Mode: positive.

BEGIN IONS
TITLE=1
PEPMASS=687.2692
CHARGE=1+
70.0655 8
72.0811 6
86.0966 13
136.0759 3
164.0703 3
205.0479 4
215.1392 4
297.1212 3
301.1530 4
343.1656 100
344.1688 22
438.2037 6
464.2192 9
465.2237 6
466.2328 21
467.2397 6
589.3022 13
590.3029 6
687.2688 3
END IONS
By mass alone: 86.0966 C5H12N+, 72.0811 C4H10N+, 70.0655 C4H8N+. Retention time: 161 s.

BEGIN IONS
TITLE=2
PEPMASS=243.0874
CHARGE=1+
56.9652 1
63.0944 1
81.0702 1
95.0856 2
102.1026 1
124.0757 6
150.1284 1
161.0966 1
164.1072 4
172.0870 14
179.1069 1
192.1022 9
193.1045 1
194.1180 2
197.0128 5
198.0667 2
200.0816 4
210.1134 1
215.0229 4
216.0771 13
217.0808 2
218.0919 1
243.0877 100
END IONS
Likely lumichrome, Cc1cc2nc3[nH]c(=O)[nH]c(=O)c3nc2cc1C (C12H10N4O2, [M+H]+). Retention time: 163 s.

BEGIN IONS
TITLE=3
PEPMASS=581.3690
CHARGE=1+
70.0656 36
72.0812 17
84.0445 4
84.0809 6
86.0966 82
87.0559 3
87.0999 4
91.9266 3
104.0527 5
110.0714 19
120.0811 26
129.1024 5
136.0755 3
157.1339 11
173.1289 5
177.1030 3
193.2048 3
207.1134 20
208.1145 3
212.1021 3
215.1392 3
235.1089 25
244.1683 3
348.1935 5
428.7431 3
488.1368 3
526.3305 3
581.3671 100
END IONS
By mass alone: 157.1339 C8H17N2O+, 120.0811 C8H10N+, 86.0966 C5H12N+, 84.0809 C5H10N+, 72.0812 C4H10N+, 70.0656 C4H8N+. Retention time: 164 s.

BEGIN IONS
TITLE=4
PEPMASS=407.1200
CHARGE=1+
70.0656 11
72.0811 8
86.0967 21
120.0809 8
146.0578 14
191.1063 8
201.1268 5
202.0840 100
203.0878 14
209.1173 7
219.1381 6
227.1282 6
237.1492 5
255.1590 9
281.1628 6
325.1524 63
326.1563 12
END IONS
By mass alone: 120.0809 C8H10N+, 86.0967 C5H12N+, 72.0811 C4H10N+, 70.0656 C4H8N+. Retention time: 164 s.

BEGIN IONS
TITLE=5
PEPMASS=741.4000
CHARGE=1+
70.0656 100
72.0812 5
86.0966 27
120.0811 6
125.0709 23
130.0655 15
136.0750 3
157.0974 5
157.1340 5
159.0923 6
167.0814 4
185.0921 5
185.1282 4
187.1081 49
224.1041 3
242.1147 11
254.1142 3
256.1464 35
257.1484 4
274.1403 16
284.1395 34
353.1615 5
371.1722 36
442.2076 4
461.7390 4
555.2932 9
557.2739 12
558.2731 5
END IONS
By mass alone: 130.0655 C9H8N+, 120.0811 C8H10N+, 86.0966 C5H12N+, 72.0812 C4H10N+, 70.0656 C4H8N+. Retention time: 165 s.

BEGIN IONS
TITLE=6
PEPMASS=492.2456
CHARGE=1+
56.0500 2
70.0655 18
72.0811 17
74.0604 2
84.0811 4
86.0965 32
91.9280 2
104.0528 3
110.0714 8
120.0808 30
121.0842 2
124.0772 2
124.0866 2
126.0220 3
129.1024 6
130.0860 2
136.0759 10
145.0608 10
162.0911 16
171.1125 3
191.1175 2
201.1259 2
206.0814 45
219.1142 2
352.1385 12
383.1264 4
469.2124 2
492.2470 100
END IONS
By mass alone: 145.0608 C5H9N2O3+, 120.0808 C8H10N+, 86.0965 C5H12N+, 84.0811 C5H10N+, 74.0604 C3H8NO+, 72.0811 C4H10N+, 70.0655 C4H8N+. Retention time: 166 s.

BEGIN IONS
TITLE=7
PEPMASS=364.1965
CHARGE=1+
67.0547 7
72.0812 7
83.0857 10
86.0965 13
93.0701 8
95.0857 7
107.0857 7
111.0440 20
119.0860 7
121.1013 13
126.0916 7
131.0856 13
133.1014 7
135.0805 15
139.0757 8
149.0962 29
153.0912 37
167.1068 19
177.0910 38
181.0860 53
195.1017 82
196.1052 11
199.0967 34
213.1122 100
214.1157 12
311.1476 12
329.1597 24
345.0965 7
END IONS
Ion C16H30NO8+, likely [M+NH4]+ of C16H26O8; structure open. Retention time: 166 s.
Peak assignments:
m/z 329.1597 C16H25O7+
m/z 311.1476 C16H23O6+
m/z 213.1122 C11H17O4+
m/z 199.0967 C10H15O4+
m/z 195.1017 C11H15O3+
m/z 181.0860 C10H13O3+
m/z 177.0910 C11H13O2+
m/z 167.1068 C10H15O2+
m/z 153.0912 C9H13O2+
m/z 149.0962 C10H13O+
m/z 139.0757 C8H11O2+
m/z 135.0805 C9H11O+
m/z 133.1014 C10H13+
m/z 131.0856 C10H11+
m/z 121.1013 C9H13+
m/z 119.0860 C9H11+
m/z 111.0440 C6H7O2+
m/z 107.0857 C8H11+
m/z 95.0857 C7H11+
m/z 93.0701 C7H9+
m/z 83.0857 C6H11+
m/z 67.0547 C5H7+

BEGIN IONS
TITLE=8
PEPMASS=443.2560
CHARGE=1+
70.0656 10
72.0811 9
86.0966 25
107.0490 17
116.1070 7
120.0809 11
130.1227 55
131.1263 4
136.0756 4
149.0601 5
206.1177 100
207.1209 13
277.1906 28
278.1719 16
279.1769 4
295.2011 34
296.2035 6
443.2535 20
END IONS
Ion C25H35N2O5+, likely [M+H]+ of C25H34N2O5; structure open. Retention time: 168 s.
Peak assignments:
m/z 443.2535 C25H35N2O5+ (precursor)
m/z 295.2011 C16H27N2O3+
m/z 277.1906 C16H25N2O2+
m/z 206.1177 C12H16NO2+
m/z 149.0601 C9H9O2+
m/z 130.1227 C7H16NO+
m/z 120.0809 C8H10N+
m/z 116.1070 C6H14NO+
m/z 107.0490 C7H7O+
m/z 86.0966 C5H12N+
m/z 72.0811 C4H10N+
m/z 70.0656 C4H8N+
Ranked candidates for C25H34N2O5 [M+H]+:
O=C(CCc1ccc(O)cc1)NCCCN(CCCCO)C(=O)CCc1ccc(O)cc1 (in silico) 0.18
other 0.82

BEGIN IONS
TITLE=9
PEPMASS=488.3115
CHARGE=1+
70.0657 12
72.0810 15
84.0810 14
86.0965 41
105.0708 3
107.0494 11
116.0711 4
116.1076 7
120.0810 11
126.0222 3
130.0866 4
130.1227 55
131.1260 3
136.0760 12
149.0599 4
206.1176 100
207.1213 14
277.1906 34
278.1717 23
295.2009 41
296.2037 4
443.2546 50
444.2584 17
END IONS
Precursor loses C2H7N to 443.2546. By mass alone: 136.0760 C8H10NO+, 120.0810 C8H10N+, 116.1076 C6H14NO+, 86.0965 C5H12N+, 84.0810 C5H10N+, 72.0810 C4H10N+, 70.0657 C4H8N+. Tentative formulas, best first: C27H42N3O5+ (score 0.14, explains 93%). Retention time: 168 s.

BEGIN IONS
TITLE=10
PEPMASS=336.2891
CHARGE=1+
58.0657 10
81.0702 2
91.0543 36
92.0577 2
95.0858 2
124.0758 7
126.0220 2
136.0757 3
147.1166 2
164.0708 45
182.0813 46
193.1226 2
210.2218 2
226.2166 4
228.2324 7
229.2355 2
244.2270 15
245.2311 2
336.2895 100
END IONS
The ion is C21H38NO2+. Retention time: 168 s.

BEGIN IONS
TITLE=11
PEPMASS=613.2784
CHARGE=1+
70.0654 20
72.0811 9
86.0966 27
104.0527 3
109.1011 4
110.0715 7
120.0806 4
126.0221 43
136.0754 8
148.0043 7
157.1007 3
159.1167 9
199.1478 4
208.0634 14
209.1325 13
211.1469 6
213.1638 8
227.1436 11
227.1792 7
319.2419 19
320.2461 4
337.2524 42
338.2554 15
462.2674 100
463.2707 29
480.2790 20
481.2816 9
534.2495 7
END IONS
Tentatively 3-Sulfocholyltaurine, CC(CCC(=O)NCCS(=O)(=O)O)C1CCC2C3C(O)CC4CC(OS(=O)(=O)O)CCC4(C)C3CC(O)C12C or a related isomer (C26H45NO10S2, [M+NH4]+). Likely class: Steroids and steroid derivatives. Retention time: 168 s.
Peak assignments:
m/z 462.2674 C22H40NO9+
m/z 227.1792 C17H23+
m/z 227.1436 C16H19O+
m/z 213.1638 C16H21+
m/z 211.1469 C16H19+
m/z 208.0634 C7H14NO4S+
m/z 159.1167 C12H15+
m/z 136.0754 C8H10NO+
m/z 126.0221 C2H8NO3S+
m/z 86.0966 C5H12N+
m/z 72.0811 C4H10N+
m/z 70.0654 C4H8N+
Ranked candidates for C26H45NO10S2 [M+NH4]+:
3-Sulfocholyltaurine, CC(CCC(=O)NCCS(=O)(=O)O)C1CCC2C3C(O)CC4CC(OS(=O)(=O)O)CCC4(C)C3CC(O)C12C 0.28
CC(CCC(=O)NCCS(=O)(=O)O)C1CCC2C3C(OS(=O)(=O)O)CC4CC(O)CCC4(C)C3CC(O)C12C 0.14
CC(CCC(=O)NCCS(=O)(=O)O)C1CCC2C3C(O)CC4CC(O)CCC4(C)C3CC(OS(=O)(=O)O)C12C (in silico) 0.03
other 0.55

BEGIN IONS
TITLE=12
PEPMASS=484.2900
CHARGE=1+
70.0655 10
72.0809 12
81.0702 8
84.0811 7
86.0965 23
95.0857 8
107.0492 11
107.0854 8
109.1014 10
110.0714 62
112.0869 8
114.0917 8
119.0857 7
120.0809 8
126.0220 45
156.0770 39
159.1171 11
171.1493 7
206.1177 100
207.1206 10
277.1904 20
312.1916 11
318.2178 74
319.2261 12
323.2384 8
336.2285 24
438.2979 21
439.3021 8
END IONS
By mass alone: 159.1171 C12H15+, 120.0809 C8H10N+, 119.0857 C9H11+, 114.0917 C6H12NO+, 109.1014 C8H13+, 107.0854 C8H11+, 95.0857 C7H11+, 86.0965 C5H12N+, 84.0811 C5H10N+, 81.0702 C6H9+, 72.0809 C4H10N+, 70.0655 C4H8N+. Retention time: 168 s.

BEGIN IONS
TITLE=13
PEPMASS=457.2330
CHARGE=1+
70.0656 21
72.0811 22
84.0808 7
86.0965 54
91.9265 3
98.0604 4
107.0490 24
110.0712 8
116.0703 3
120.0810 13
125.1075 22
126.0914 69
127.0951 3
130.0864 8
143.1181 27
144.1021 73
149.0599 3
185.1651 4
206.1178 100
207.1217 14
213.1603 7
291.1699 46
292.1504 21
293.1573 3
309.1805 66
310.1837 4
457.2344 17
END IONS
Ion formula probably C25H33N2O6+. Retention time: 169 s.
Peak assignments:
m/z 457.2344 C25H33N2O6+ (precursor)
m/z 309.1805 C16H25N2O4+
m/z 291.1699 C16H23N2O3+
m/z 213.1603 C11H21N2O2+
m/z 206.1178 C12H16NO2+
m/z 185.1651 C10H21N2O+
m/z 144.1021 C7H14NO2+
m/z 143.1181 C7H15N2O+
m/z 130.0864 C6H12NO2+
m/z 126.0914 C7H12NO+
m/z 125.1075 C7H13N2+
m/z 120.0810 C8H10N+
m/z 107.0490 C7H7O+
m/z 86.0965 C5H12N+
m/z 84.0808 C5H10N+
m/z 72.0811 C4H10N+
m/z 70.0656 C4H8N+
Ranked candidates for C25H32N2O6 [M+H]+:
O=C(O)CCCN(CCCNC(=O)CCc1ccc(O)cc1)C(=O)CCc1ccc(O)cc1 (in silico) 0.12
other 0.88

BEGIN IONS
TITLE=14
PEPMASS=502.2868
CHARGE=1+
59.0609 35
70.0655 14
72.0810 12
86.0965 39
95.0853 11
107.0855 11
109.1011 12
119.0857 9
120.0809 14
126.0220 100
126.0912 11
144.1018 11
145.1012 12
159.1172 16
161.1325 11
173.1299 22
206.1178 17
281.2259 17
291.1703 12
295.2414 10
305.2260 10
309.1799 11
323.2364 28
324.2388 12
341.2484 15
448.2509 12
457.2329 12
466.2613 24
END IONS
Ion formula probably C25H44NO7S+. A better scan would help confirm this. Retention time: 170 s.
Peak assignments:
m/z 466.2613 C25H40NO5S+
m/z 448.2509 C25H38NO4S+
m/z 341.2484 C23H33O2+
m/z 323.2364 C23H31O+
m/z 305.2260 C23H29+
m/z 295.2414 C22H31+
m/z 206.1178 C12H16NO2+
m/z 161.1325 C12H17+
m/z 159.1172 C12H15+
m/z 145.1012 C11H13+
m/z 144.1018 C7H14NO2+
m/z 126.0912 C7H12NO+
m/z 126.0220 C2H8NO3S+
m/z 120.0809 C8H10N+
m/z 119.0857 C9H11+
m/z 109.1011 C8H13+
m/z 107.0855 C8H11+
m/z 95.0853 C7H11+
m/z 86.0965 C5H12N+
m/z 72.0810 C4H10N+
m/z 70.0655 C4H8N+
Ranked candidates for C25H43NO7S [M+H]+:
CC(CC(=O)NCCS(=O)(=O)O)C1CCC2C3C(O)C(O)C4CC(O)CCC4(C)C3CCC12C (in silico) 0.07
CC(CC(=O)NCCS(=O)(=O)O)C1CCC2C3C(O)CC4CC(O)CCC4(C)C3CC(O)C12C 0.03
other 0.90

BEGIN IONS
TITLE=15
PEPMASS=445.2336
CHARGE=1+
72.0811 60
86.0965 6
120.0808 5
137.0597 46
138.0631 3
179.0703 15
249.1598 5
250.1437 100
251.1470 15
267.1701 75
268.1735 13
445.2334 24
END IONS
[M+H]+ of C24H32N2O6; best candidate, uncertain: JBIR-94, COc1cc(CCC(=O)NCCCCNC(=O)CCc2ccc(O)c(OC)c2)ccc1O. Likely class: Phenols. Retention time: 170 s.
Peak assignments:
m/z 445.2334 C24H33N2O6+ (precursor)
m/z 267.1701 C14H23N2O3+
m/z 250.1437 C14H20NO3+
m/z 249.1598 C14H21N2O2+
m/z 179.0703 C10H11O3+
m/z 137.0597 C8H9O2+
m/z 120.0808 C8H10N+
m/z 86.0965 C5H12N+
m/z 72.0811 C4H10N+
Ranked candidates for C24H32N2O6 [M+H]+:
JBIR-94, COc1cc(CCC(=O)NCCCCNC(=O)CCc2ccc(O)c(OC)c2)ccc1O 0.70
other 0.30

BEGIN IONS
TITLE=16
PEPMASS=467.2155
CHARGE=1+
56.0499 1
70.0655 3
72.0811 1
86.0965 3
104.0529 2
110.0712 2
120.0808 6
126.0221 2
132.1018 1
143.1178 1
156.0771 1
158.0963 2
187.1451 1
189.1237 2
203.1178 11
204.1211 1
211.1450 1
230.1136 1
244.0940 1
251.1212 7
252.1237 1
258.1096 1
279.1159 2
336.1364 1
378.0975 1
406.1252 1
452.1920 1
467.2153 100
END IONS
[M+Na]+ of C24H32N2O6; best candidate, uncertain: JBIR-94, COc1cc(CCC(=O)NCCCCNC(=O)CCc2ccc(O)c(OC)c2)ccc1O. Another ion of the same compound would help confirm this. Retention time: 170 s.
Peak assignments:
m/z 467.2153 C24H32N2NaO6+ (precursor)
m/z 452.1920 C23H29N2NaO6+•
m/z 279.1159 C22H15+
m/z 258.1096 C13H17NNaO3+
m/z 244.0940 C12H15NNaO3+
m/z 203.1178 C12H15N2O+
m/z 189.1237 C8H17N2O3+
m/z 158.0963 C11H12N+
m/z 143.1178 C7H15N2O+
m/z 132.1018 C6H14NO2+
m/z 120.0808 C8H10N+
m/z 86.0965 C5H12N+
m/z 72.0811 C4H10N+
m/z 70.0655 C4H8N+
m/z 56.0499 C3H6N+

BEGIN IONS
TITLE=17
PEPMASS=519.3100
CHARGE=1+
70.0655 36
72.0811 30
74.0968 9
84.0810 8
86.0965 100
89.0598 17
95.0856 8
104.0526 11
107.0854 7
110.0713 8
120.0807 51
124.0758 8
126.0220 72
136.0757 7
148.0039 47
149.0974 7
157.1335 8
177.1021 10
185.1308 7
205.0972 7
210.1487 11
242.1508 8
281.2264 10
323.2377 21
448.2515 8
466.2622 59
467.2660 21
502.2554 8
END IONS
Ion formula probably C25H47N2O7S+. Retention time: 171 s.
Peak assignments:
m/z 466.2622 C25H40NO5S+
m/z 448.2515 C25H38NO4S+
m/z 281.2264 C21H29+
m/z 210.1487 C12H20NO2+
m/z 205.0972 C11H13N2O2+
m/z 177.1021 C10H13N2O+
m/z 157.1335 C8H17N2O+
m/z 136.0757 C8H10NO+
m/z 126.0220 C2H8NO3S+
m/z 124.0758 C7H10NO+
m/z 120.0807 C8H10N+
m/z 107.0854 C8H11+
m/z 104.0526 C4H10NS+
m/z 95.0856 C7H11+
m/z 86.0965 C5H12N+
m/z 84.0810 C5H10N+
m/z 74.0968 C4H12N+
m/z 72.0811 C4H10N+
m/z 70.0655 C4H8N+
Ranked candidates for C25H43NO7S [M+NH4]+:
CC(CC(=O)NCCS(=O)(=O)O)C1CCC2C3C(O)C(O)C4CC(O)CCC4(C)C3CCC12C (in silico) 0.11
other 0.89

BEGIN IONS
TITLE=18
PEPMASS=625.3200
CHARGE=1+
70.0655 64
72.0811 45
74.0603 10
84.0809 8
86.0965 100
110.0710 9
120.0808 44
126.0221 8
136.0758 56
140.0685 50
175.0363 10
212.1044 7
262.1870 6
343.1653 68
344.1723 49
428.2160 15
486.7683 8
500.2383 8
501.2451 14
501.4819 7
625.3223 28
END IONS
Ion formula probably C28H45N6O10+. This spectrum alone may not be enough to confirm it. Retention time: 172 s.
Peak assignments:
m/z 625.3223 C28H45N6O10+ (precursor)
m/z 501.2451 C23H37N2O10+
m/z 262.1870 C10H24N5O3+
m/z 140.0685 C5H8N4O+•
m/z 136.0758 C8H10NO+
m/z 120.0808 C8H10N+
m/z 110.0710 C5H8N3+
m/z 86.0965 C5H12N+
m/z 84.0809 C5H10N+
m/z 74.0603 C3H8NO+
m/z 72.0811 C4H10N+
m/z 70.0655 C4H8N+
Ranked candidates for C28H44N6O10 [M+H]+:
CC(NC(=O)C(NC(=O)C(NC(=O)C(NC(=O)C(Cc1ccccc1)NC(=O)C(N)CO)C(C)C)C(C)O)C(C)O)C(=O)O (in silico) 0.11
other 0.89

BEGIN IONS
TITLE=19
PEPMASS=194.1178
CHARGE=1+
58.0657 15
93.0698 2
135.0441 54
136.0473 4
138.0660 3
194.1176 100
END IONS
Ion C11H16NO2+, likely [M]+ of C11H16NO2; structure open. Retention time: 172 s.
Peak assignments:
m/z 194.1176 C11H16NO2+ (precursor)
m/z 135.0441 C8H7O2+
m/z 93.0698 C7H9+
m/z 58.0657 C3H8N+
Ranked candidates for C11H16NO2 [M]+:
(4-carboxyphenyl)methyl-trimethylazanium, C[N+](C)(C)Cc1ccc(C(=O)O)cc1 0.56
(3-carboxyphenyl)methyl-trimethylazanium, C[N+](C)(C)Cc1cccc(C(=O)O)c1 0.06
other 0.38

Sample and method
Source: Mus musculus
Mass spectrometer: Q Exactive
Preparation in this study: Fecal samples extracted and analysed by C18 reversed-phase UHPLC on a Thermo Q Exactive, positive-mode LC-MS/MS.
This injection: material: feces; strain: C57BL/6N; medium: high-fat diet; method: C18 RP UHPLC, Q Exactive, positive mode; treatment: control (no sleep disruption); time: day 4 of sleep disruption; latitude and longitude as deposited: 42.06 N, 87.67 W
Data set: ONR MouseStudy
